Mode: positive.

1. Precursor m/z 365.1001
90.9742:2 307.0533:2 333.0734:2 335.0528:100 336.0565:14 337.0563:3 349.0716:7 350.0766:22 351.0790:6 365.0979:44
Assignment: [M+Na]+ of C19H18O6; a weak lead is 6-Demethoxytangeretin, COc1ccc(-c2cc(=O)c3c(OC)cc(OC)c(OC)c3o2)cc1 or something close to it. Class: Flavonoids. Elutes at 5.9 min.
Annotated peaks: 335.0528 = C17H12NaO6+ loss of C2H6; 350.0766 = C18H15NaO6+•; 365.0979 = C19H18NaO6+ precursor
Ranked candidates for C19H18O6 [M+Na]+: Scutellarein tetramethyl ether, COc1ccc(-c2cc(=O)c3c(OC)c(OC)c(OC)cc3o2)cc1: 0.30; 6-Demethoxytangeretin, COc1ccc(-c2cc(=O)c3c(OC)cc(OC)c(OC)c3o2)cc1: 0.07; something else: 0.63

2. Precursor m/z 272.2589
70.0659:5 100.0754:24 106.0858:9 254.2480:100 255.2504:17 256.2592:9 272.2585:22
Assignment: Ion C16H34NO2+, likely [M+H]+ of C16H33NO2; structure open. Elutes at 6.0 min.
Annotated peaks: 70.0659 = C4H8N+; 100.0754 = C5H10NO+; 106.0858 = C4H12NO2+; 254.2480 = C16H32NO+ loss of H2O; 272.2585 = C16H34NO2+ precursor
Ranked candidates for C16H33NO2 [M+H]+: CCCCCCCCCCCCN1CCOC(O)C1 (in silico): 0.11; something else: 0.89

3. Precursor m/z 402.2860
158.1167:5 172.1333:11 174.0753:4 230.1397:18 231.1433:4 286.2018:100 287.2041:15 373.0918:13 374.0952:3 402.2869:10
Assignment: Formula candidates: C21H40NO6+, score 0.30. Fragments with one fitting formula: 172.1333 C9H18NO2+. Elutes at 6.4 min.

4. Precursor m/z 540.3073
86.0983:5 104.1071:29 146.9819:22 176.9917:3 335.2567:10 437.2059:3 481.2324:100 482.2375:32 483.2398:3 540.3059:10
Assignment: Ion C26H48NNaO7P+, likely [M+Na]+ of C26H48NO7P; structure open. Class: Glycerophospholipids. Elutes at 6.6 min.
Annotated peaks: 104.1071 = C5H14NO+; 146.9819 = C2H5NaO4P+; 335.2567 = C19H36NaO3+; 481.2324 = C23H39NaO7P+ loss of C3H9N; 540.3059 = C26H48NNaO7P+ precursor

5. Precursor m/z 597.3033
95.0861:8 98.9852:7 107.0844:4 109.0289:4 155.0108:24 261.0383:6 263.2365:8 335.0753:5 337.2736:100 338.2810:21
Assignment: A weak lead: LPI 18:2, C27H49O12P, [M+H]+. Elutes at 6.7 min.
Annotated peaks: 95.0861 = C7H11+; 98.9852 = H4O4P+; 155.0108 = C3H8O5P+; 261.0383 = C6H14O9P+; 263.2365 = C18H31O+; 335.0753 = C9H20O11P+; 337.2736 = C21H37O3+

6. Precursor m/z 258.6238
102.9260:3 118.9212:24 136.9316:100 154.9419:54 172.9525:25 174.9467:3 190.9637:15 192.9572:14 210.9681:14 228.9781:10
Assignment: Likely inorganic or metal-containing ion. Elutes at 6.8 min.

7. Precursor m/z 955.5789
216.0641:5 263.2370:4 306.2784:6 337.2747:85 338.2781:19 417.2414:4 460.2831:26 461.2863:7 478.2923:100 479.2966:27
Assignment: Best ion formula, uncertain: C46H89N2O14P2+. Class: Glycerophospholipids. Elutes at 6.8 min.
Annotated peaks: 216.0641 = C5H15NO6P+; 263.2370 = C18H31O+; 337.2747 = C21H37O3+; 417.2414 = C21H38O6P+; 460.2831 = C23H43NO6P+

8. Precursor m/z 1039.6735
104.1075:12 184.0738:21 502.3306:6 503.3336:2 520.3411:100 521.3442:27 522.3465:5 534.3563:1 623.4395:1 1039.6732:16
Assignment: Best ion formula, uncertain: C52H101N2O14P2+. Some main peaks are unassigned, so the spectrum may be mixed. Elutes at 6.9 min.

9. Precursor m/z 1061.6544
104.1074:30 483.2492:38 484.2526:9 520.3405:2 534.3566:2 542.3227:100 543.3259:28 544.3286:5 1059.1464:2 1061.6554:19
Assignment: Best ion formula, uncertain: C52H100N2NaO14P2+. Some main peaks are unassigned, so the spectrum may be mixed. Elutes at 6.9 min.

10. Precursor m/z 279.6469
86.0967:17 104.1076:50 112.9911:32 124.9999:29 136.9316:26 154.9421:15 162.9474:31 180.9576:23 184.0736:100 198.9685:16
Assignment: No annotation. Elutes at 6.9 min.

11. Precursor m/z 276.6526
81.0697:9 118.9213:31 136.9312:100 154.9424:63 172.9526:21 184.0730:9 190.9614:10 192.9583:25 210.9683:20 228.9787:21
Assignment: Likely inorganic or metal-containing ion. Elutes at 7.0 min.

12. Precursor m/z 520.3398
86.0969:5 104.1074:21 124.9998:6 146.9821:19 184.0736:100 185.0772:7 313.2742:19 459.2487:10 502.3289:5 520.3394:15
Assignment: A weak lead: LPC 18:2, C26H50NO7P, [M+H]+. Elutes at 7.0 min.
Annotated peaks: 86.0969 = C5H12N+; 104.1074 = C5H14NO+; 124.9998 = C2H6O4P+; 184.0736 = C5H15NO4P+; 313.2742 = C19H37O3+; 502.3289 = C26H49NO6P+ loss of H2O; 520.3394 = C26H51NO7P+ precursor

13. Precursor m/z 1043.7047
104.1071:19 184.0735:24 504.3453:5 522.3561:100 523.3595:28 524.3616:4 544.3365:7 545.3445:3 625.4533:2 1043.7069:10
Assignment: The ion is C52H105N2O14P2+. Some main peaks are unassigned, so the spectrum may be mixed. Elutes at 7.2 min.

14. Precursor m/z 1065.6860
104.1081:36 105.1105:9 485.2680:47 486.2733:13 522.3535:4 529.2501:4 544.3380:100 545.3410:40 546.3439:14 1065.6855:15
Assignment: The ion is C52H104N2NaO14P2+. Some main peaks are unassigned, so the spectrum may be mixed. Elutes at 7.2 min.

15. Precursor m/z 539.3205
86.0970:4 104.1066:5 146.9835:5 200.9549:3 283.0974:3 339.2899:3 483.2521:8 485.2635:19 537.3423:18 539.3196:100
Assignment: Fragments with one fitting formula: 104.1066 C5H14NO+, 86.0970 C5H12N+. Commonly read as 104.1066 (choline), 86.0970 (leucine or isoleucine immonium), though other structures fit. Elutes at 7.3 min.

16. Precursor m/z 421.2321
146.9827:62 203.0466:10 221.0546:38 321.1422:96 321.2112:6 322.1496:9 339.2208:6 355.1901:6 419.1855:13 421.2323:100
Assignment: The ion is C18H39NaO7P+. This scan alone may not settle the call. Elutes at 7.4 min.

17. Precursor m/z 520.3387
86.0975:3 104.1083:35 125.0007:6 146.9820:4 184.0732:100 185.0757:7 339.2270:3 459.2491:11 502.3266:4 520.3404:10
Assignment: Ion C26H51NO7P+, likely [M+H]+ of C26H50NO7P; structure open. Class: Glycerophospholipids. Elutes at 7.4 min.
Annotated peaks: 125.0007 = C2H6O4P+; 184.0732 = C5H15NO4P+; 520.3404 = C26H51NO7P+ precursor

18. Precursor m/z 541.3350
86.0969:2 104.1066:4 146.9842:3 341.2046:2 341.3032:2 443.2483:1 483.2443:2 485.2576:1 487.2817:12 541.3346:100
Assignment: Fragments with one fitting formula: 104.1066 C5H14NO+, 86.0969 C5H12N+. Commonly read as 104.1066 (choline), 86.0969 (leucine or isoleucine immonium), though other structures fit. Elutes at 7.7 min.

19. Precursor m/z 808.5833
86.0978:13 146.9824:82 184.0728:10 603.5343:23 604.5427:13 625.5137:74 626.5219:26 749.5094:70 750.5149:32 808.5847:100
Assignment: Ion C44H84NNaO8P+, likely [M+Na]+ of C44H84NO8P; structure open. Class: Glycerophospholipids. Elutes at 7.7 min.
Annotated peaks: 146.9824 = C2H5NaO4P+; 749.5094 = C41H75NaO8P+ loss of C3H9N; 808.5847 = C44H84NNaO8P+ precursor

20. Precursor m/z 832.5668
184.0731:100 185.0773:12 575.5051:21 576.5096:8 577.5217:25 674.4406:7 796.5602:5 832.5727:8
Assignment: [M+H]+ of C44H82NO11P; a weak lead is CCCCCCC=CCCCCCCCC(=O)OCC(COP(=O)([O-])OCC[N+](C)(C)C)OC(=O)CCCCCCC1C(O)CC(O)C1C=CC(O)CCCCC or something close to it. Elutes at 7.8 min.
Annotated peaks: 184.0731 = C5H15NO4P+; 575.5051 = C37H67O4+; 577.5217 = C37H69O4+; 674.4406 = C35H65NO9P+; 832.5727 = C44H83NO11P+ precursor

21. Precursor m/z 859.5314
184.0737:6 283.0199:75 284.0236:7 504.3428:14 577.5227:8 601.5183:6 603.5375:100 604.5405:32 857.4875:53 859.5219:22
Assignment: Best ion formula, uncertain: C43H81NaO13P+. Elutes at 8.0 min.
Annotated peaks: 283.0199 = C6H13NaO9P+; 504.3428 = C28H49NaO6+•; 603.5375 = C39H71O4+

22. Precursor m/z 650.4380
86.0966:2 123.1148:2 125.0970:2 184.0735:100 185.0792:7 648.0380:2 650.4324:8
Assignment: A weak lead: PC 25:1;O, C33H64NO9P, [M+H]+. Elutes at 8.1 min.
Annotated peaks: 184.0735 = C5H15NO4P+

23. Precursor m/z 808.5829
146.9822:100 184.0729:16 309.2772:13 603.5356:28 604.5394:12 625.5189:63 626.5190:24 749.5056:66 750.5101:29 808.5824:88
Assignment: Ion C44H84NNaO8P+, likely [M+Na]+ of C44H84NO8P; structure open. Class: Glycerophospholipids. Elutes at 8.2 min.
Annotated peaks: 146.9822 = C2H5NaO4P+; 309.2772 = C18H38NaO2+; 808.5824 = C44H84NNaO8P+ precursor

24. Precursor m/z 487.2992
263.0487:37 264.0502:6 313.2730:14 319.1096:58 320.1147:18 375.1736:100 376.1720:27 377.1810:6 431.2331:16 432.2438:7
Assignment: [M+H]+ of C29H43O4P; best candidate, uncertain: CC(C)(C)c1cc2c(c(C(C)(C)C)c1)OP(=O)(O)Oc1c(cc(C(C)(C)C)cc1C(C)(C)C)C2. Class: Organic phosphoric acids and derivatives. Elutes at 8.2 min.
Annotated peaks: 319.1096 = C17H20O4P+; 375.1736 = C21H28O4P+
Ranked candidates for C29H43O4P [M+H]+: CC(C)(C)c1cc2c(c(C(C)(C)C)c1)OP(=O)(O)Oc1c(cc(C(C)(C)C)cc1C(C)(C)C)C2: 0.52; CC(C)(C)c1ccc2c(C(C)(C)C)c1Cc1c(C(C)(C)C)ccc(c1C(C)(C)C)OP(=O)(O)O2: 0.04; COP1(=O)Oc2c(cc(C(C)(C)C)cc2C(C)(C)C)-c2cc(C(C)(C)C)cc(C(C)(C)C)c2O1: 0.04; CC(C)(C)c1cc2c(c(C(C)(C)C)c1)Cc1c(cc(C(C)(C)C)cc1C(C)(C)C)OP(=O)(O)O2: 0.04; something else: 0.36

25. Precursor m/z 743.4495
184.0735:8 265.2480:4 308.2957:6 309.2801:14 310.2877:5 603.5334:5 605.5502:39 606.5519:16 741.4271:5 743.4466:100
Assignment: Best ion formula, uncertain: C39H68O11P+. This ion alone may not settle the call. Elutes at 8.3 min.

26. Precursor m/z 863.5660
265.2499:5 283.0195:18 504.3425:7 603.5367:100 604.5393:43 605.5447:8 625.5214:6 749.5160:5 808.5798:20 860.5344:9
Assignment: Likely the lipid PI 36:2 (C45H83O13P, [M+H]+). This ion alone may not settle the call. Elutes at 8.3 min.
Annotated peaks: 603.5367 = C39H71O4+; 749.5160 = C43H74O8P+

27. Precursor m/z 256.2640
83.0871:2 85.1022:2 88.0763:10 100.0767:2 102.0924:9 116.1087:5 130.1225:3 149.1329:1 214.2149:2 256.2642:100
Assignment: Ion C16H34NO+, likely [M+H]+ of C16H33NO; structure open. This scan alone may not settle the call. Elutes at 8.4 min.
Annotated peaks: 85.1022 = C6H13+; 88.0763 = C4H10NO+; 100.0767 = C5H10NO+; 102.0924 = C5H12NO+; 130.1225 = C7H16NO+; 256.2642 = C16H34NO+ precursor
Ranked candidates for C16H33NO [M+H]+: Palmitamide, CCCCCCCCCCCCCCCC(N)=O: 0.31; something else: 0.69

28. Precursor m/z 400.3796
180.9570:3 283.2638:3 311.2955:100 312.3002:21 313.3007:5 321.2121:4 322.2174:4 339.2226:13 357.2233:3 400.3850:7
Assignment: The ion is C24H50NO3+. This scan alone may not settle the call. Elutes at 8.4 min.
Annotated peaks: 311.2955 = C20H39O2+ loss of C4H11NO

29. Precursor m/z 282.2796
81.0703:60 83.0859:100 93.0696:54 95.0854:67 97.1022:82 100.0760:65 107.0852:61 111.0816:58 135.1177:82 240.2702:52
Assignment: A weak lead: FA 18:1 amide, C18H35NO, [M+H]+. Elutes at 8.6 min.
Annotated peaks: 81.0703 = C6H9+; 83.0859 = C6H11+; 93.0696 = C7H9+; 95.0854 = C7H11+; 97.1022 = C7H13+; 100.0760 = C5H10NO+; 107.0852 = C8H11+; 111.0816 = C7H11O+; 135.1177 = C10H15+

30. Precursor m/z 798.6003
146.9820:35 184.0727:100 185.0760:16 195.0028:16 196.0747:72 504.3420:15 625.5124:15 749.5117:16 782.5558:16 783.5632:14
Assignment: Ion C45H85NO8P+, likely [M+H]+ of C45H84NO8P; structure open. Elutes at 8.6 min.
Annotated peaks: 184.0727 = C5H15NO4P+; 196.0747 = C6H15NO4P+

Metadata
Source given for the study: food metagenome
Mass spectrometer: maXis
Preparation in this study: Ethanol extraction; C18 reversed-phase UPLC with Bruker maXis Impact QTOF mass spectrometry.
Method: C18 RP-UPLC, Bruker maXis Impact QTOF
Material: food
Extract: ethanol
Dataset: ONR - Human Diet - QTOF
